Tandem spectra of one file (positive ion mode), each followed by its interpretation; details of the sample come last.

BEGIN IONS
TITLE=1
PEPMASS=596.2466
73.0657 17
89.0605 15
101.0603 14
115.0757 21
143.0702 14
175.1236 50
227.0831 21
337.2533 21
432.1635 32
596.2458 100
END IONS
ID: C30H39NNaO10+; most likely C30H39NO10 as [M+Na]+. No structure assigned. Another ion of the same compound would help confirm this. tR 12.3 min.
Annotated peaks: 73.0657 C4H9O+; 89.0605 C4H9O2+; 101.0603 C5H9O2+; 115.0757 C6H11O2+; 432.1635 C20H27NNaO8+; 596.2458 precursor

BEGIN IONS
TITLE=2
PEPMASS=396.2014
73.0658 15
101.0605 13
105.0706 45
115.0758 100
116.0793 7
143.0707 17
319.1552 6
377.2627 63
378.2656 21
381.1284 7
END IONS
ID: Best ion formula, uncertain: C20H30NO7+. tR 12.1 min.
Annotated peaks: 73.0658 C4H9O+; 101.0605 C5H9O2+; 105.0706 C8H9+; 115.0758 C6H11O2+; 319.1552 C18H23O5+ (C2H7NO2 lost)

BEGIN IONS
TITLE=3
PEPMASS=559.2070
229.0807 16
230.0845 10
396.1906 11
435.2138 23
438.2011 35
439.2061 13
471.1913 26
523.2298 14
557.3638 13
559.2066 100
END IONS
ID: No confident formula. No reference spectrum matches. tR 12.2 min.

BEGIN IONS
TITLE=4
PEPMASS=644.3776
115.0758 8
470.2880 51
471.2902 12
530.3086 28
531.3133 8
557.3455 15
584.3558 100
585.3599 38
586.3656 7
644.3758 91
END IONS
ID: Best ion formula, uncertain: C34H55NNaO9+. tR 12.3 min.
Annotated peaks: 115.0758 C6H11O2+; 470.2880 C26H41NNaO5+; 530.3086 C28H45NNaO7+; 557.3455 C31H50NaO7+ (C3H5NO2 lost); 584.3558 C32H51NNaO7+ (C2H4O2 lost); 644.3758 precursor

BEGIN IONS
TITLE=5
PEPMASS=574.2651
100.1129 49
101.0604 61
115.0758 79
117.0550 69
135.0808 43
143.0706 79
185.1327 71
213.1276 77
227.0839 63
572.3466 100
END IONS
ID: Best ion formula, uncertain: C30H40NO10+. This scan alone may not settle the call. tR 12.2 min.
Annotated peaks: 100.1129 C6H14N+; 101.0604 C5H9O2+; 115.0758 C6H11O2+; 117.0550 C5H9O3+; 135.0808 C9H11O+; 185.1327 C14H17+; 213.1276 C15H17O+

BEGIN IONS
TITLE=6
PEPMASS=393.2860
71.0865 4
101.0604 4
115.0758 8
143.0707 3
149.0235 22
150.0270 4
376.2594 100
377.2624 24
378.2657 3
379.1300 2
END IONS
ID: Best ion formula, uncertain: C21H37N4O3+. tR 12.1 min.
Chance of each structure for C21H33N3O3 [M+NH4]+: CC(C)(C)C(=O)Nc1cc(NC(=O)C(C)(C)C)cc(NC(=O)C(C)(C)C)c1: 0.25; other: 0.75
Annotated peaks: 115.0758 C6H11O2+; 149.0235 C8H5O3+; 376.2594 C21H34N3O3+ (NH3 lost)

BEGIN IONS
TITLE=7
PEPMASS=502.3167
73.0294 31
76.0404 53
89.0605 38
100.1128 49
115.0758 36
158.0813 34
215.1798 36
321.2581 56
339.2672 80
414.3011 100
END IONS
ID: Best ion formula, uncertain: C29H44NO6+. Another ion of the same compound would help confirm this. tR 12.4 min.
Annotated peaks: 73.0294 C3H5O2+; 76.0404 C2H6NO2+; 100.1128 C6H14N+; 115.0758 C6H11O2+; 158.0813 C7H12NO3+; 215.1798 C16H23+; 321.2581 C24H33+; 414.3011 C26H40NO3+ (C3H4O3 lost)

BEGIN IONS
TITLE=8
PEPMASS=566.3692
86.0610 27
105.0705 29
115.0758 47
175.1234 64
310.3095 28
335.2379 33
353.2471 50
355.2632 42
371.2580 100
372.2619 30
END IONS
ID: Best ion formula, uncertain: C31H52NO8+. tR 12.4 min.
Annotated peaks: 105.0705 C8H9+; 115.0758 C6H11O2+; 355.2632 C24H35O2+; 371.2580 C24H35O3+

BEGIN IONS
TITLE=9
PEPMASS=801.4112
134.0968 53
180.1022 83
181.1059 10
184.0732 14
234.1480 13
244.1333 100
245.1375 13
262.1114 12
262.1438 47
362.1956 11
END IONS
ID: By mass alone: 134.0968 C9H12N+. No confident formula. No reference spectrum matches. tR 12.3 min.

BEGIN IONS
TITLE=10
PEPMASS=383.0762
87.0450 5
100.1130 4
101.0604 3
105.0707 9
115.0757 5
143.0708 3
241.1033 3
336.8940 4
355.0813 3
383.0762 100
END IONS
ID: Mass differences fit CO to 355.0813. By mass alone: 105.0707 C8H9+, 100.1130 C6H14N+, 87.0450 C4H7O2+. No confident formula. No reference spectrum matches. tR 12.4 min.

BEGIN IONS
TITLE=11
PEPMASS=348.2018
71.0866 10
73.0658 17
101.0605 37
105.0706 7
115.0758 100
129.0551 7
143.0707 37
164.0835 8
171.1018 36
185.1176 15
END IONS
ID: C16H30NO7+; most likely C16H26O7 as [M+NH4]+. No structure assigned. tR 12.3 min.
Annotated peaks: 71.0866 C5H11+; 73.0658 C4H9O+; 101.0605 C5H9O2+; 105.0706 C8H9+; 115.0758 C6H11O2+; 129.0551 C6H9O3+; 171.1018 C9H15O3+; 185.1176 C10H17O3+

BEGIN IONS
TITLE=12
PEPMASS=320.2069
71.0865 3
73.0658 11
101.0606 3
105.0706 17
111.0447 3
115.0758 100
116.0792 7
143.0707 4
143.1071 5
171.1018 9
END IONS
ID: C15H30NO6+; most likely C15H26O6 as [M+NH4]+. No structure assigned. tR 12.4 min.
Annotated peaks: 73.0658 C4H9O+; 105.0706 C8H9+; 115.0758 C6H11O2+; 143.1071 C8H15O2+; 171.1018 C9H15O3+

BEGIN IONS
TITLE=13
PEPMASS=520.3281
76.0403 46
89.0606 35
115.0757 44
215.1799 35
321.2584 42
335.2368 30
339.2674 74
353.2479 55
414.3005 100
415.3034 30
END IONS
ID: C29H46NO7+; most likely C29H45NO7 as [M+H]+. No structure assigned. Likely class: Steroids and steroid derivatives. tR 12.3 min.
Annotated peaks: 76.0403 C2H6NO2+; 115.0757 C6H11O2+; 215.1799 C16H23+; 321.2584 C24H33+; 339.2674 C24H35O+; 353.2479 C24H33O2+; 414.3005 C26H40NO3+

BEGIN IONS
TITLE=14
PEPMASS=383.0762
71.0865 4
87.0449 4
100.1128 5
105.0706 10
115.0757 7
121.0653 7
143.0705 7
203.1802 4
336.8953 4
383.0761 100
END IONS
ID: By mass alone: 105.0706 C8H9+, 100.1128 C6H14N+, 87.0449 C4H7O2+, 71.0865 C5H11+. Tentative formulas, best first: C12H19N2O10S+, score 0.11. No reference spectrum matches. tR 12.2 min.

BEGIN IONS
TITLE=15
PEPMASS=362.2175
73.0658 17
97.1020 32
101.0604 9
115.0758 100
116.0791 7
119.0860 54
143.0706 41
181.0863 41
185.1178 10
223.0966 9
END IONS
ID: C17H32NO7+; most likely C17H28O7 as [M+NH4]+. No structure assigned. tR 12.2 min.
Annotated peaks: 73.0658 C4H9O+; 97.1020 C7H13+; 101.0604 C5H9O2+; 115.0758 C6H11O2+; 119.0860 C9H11+; 181.0863 C10H13O3+; 185.1178 C10H17O3+

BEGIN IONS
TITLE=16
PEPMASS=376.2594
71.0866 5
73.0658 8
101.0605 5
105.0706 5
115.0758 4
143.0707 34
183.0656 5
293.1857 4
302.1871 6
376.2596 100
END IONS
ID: [M+H]+ of C21H33N3O3; a weak lead is CC(C)(C)C(=O)Nc1cc(NC(=O)C(C)(C)C)cc(NC(=O)C(C)(C)C)c1 or something close to it. tR 12.1 min.
Chance of each structure for C21H33N3O3 [M+H]+: CC(C)(C)C(=O)Nc1cc(NC(=O)C(C)(C)C)cc(NC(=O)C(C)(C)C)c1: 0.34; other: 0.66
Annotated peaks: 71.0866 C5H11+; 73.0658 C4H9O+; 101.0605 C5H9O2+; 105.0706 C8H9+; 115.0758 C6H11O2+; 183.0656 C7H9N3O3+•; 293.1857 C16H25N2O3+ (C5H9N lost); 302.1871 C17H24N3O2+ (C4H10O lost); 376.2596 precursor

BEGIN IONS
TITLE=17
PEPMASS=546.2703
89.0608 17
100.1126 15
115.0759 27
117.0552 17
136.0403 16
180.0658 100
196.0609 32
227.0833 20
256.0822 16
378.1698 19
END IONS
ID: C29H40NO9+; most likely C29H39NO9 as [M+H]+. No structure assigned. tR 12.3 min.
Annotated peaks: 89.0608 C4H9O2+; 100.1126 C6H14N+; 115.0759 C6H11O2+; 117.0552 C5H9O3+; 136.0403 C7H6NO2+; 180.0658 C9H10NO3+; 196.0609 C9H10NO4+; 256.0822 C11H14NO6+; 378.1698 C20H26O7+•

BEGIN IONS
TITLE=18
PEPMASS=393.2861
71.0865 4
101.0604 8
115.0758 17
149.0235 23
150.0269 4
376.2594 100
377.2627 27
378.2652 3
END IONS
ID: Best ion formula, uncertain: C21H37N4O3+. tR 12.3 min.
Chance of each structure for C21H33N3O3 [M+NH4]+: CC(C)(C)C(=O)Nc1cc(NC(=O)C(C)(C)C)cc(NC(=O)C(C)(C)C)c1: 0.25; other: 0.75
Annotated peaks: 101.0604 C5H9O2+; 115.0758 C6H11O2+; 149.0235 C8H5O3+; 376.2594 C21H34N3O3+ (NH3 lost)

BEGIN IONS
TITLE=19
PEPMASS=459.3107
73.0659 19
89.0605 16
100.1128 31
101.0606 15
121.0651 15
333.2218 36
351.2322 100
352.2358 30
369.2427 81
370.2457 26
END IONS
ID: Best ion formula, uncertain: C28H43O5+. Some main peaks are unassigned, so the spectrum may be mixed. tR 12.2 min.

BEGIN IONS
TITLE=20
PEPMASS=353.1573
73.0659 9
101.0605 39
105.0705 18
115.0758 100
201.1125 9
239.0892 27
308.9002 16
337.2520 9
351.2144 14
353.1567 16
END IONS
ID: Best ion formula, uncertain: C16H26NaO7+. tR 12.3 min.
Annotated peaks: 73.0659 C4H9O+; 101.0605 C5H9O2+; 105.0705 C8H9+; 115.0758 C6H11O2+; 201.1125 C10H17O4+; 239.0892 C10H16NaO5+; 353.1567 precursor

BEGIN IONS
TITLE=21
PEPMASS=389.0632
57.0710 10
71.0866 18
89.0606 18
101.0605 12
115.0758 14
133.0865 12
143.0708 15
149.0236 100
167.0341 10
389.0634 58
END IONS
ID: C17H18KO8+; most likely C17H18O8 as [M+K]+. No structure assigned. This scan alone may not settle the call. tR 12.1 min.
Annotated peaks: 57.0710 C4H9+; 71.0866 C5H11+; 89.0606 C4H9O2+; 101.0605 C5H9O2+; 115.0758 C6H11O2+; 133.0865 C6H13O3+; 149.0236 C8H5O3+; 167.0341 C8H7O4+; 389.0634 precursor

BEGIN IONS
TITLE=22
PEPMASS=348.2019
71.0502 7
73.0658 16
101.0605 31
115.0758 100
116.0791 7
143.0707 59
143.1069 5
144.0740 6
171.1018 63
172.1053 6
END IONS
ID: C16H30NO7+; most likely C16H26O7 as [M+NH4]+. No structure assigned. tR 12.2 min.
Annotated peaks: 71.0502 C4H7O+; 73.0658 C4H9O+; 101.0605 C5H9O2+; 115.0758 C6H11O2+; 143.1069 C8H15O2+; 171.1018 C9H15O3+

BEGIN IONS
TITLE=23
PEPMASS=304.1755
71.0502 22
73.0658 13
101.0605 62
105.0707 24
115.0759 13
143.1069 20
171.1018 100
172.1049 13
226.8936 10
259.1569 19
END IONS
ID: C14H26NO6+; most likely C14H22O6 as [M+NH4]+. No structure assigned. tR 12.1 min.
Annotated peaks: 71.0502 C4H7O+; 73.0658 C4H9O+; 101.0605 C5H9O2+; 105.0707 C8H9+; 115.0759 C6H11O2+; 143.1069 C8H15O2+; 171.1018 C9H15O3+

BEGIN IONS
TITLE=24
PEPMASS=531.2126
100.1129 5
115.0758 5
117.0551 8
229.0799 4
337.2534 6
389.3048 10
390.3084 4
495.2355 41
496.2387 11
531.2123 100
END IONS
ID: C27H37ClNaO7+; most likely C27H37ClO7 as [M+Na]+. No structure assigned. Another ion of the same compound would help confirm this. tR 12.3 min.
Annotated peaks: 115.0758 C6H11O2+; 117.0551 C5H9O3+; 229.0799 C15H14Cl+; 495.2355 C27H36NaO7+ (HCl lost); 531.2123 precursor

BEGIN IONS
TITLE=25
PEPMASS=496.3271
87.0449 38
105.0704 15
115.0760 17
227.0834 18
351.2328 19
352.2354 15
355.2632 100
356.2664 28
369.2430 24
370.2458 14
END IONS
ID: C27H46NO7+; most likely C27H42O7 as [M+NH4]+. No structure assigned. tR 12.2 min.
Chance of each structure for C27H42O7 [M+NH4]+: CC(=O)C(=O)OC1CCC2(C)C(C1)CC(O)C1C2CC(O)C2(C)C(C(C)CCC(=O)O)CCC12: 0.15; other: 0.85
Annotated peaks: 87.0449 C4H7O2+; 105.0704 C8H9+; 115.0760 C6H11O2+; 351.2328 C24H31O2+; 352.2354 C16H34NO7+; 355.2632 C24H35O2+; 369.2430 C24H33O3+

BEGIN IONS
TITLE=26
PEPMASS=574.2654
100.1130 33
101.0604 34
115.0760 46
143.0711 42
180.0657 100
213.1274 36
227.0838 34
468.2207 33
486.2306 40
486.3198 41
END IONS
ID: Best ion formula, uncertain: C30H40NO10+. This scan alone may not settle the call. tR 12.3 min.
Annotated peaks: 100.1130 C6H14N+; 101.0604 C5H9O2+; 115.0760 C6H11O2+; 180.0657 C9H10NO3+; 213.1274 C15H17O+

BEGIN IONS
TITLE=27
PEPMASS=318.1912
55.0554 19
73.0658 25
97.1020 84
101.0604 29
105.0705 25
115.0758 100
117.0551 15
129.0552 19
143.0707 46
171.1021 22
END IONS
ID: C15H28NO6+; most likely C15H24O6 as [M+NH4]+. No structure assigned. tR 12.1 min.
Annotated peaks: 55.0554 C4H7+; 73.0658 C4H9O+; 97.1020 C7H13+; 101.0604 C5H9O2+; 105.0705 C8H9+; 115.0758 C6H11O2+; 117.0551 C5H9O3+; 129.0552 C6H9O3+; 171.1021 C9H15O3+

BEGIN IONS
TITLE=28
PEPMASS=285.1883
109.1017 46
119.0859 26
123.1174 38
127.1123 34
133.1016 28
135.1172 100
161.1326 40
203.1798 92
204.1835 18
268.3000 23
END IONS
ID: By mass alone: 135.1172 C10H15+, 123.1174 C9H15+, 109.1017 C8H13+. Tentative formulas, best first: C16H29O2S+, score 0.21. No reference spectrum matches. tR 12.1 min.

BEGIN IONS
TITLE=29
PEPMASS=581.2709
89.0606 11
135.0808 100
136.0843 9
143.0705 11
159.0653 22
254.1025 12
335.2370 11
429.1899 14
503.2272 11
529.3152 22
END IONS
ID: Mass differences fit C6H6 to 503.2272. By mass alone: 89.0606 C4H9O2+. No confident formula. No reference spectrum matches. tR 12.2 min.

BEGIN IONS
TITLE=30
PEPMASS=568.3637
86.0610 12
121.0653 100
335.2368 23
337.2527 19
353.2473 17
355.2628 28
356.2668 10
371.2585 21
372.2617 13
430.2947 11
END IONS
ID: By mass alone: 86.0610 C4H8NO+. No confident formula. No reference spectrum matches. tR 12.1 min.

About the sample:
Species: Fusarium fujikuroi
Mass spectrometer: Q Exactive
Medium: high-nitrogen ICI medium (60 mM NH4NO3)
Material: culture extract
Treatment: conditioned medium of R. solanacearum ΔrmyA mutant (no ralsolamycin)
Dataset: Fusarium
Keywords: Co-Culture 10% ICI 100% ICI
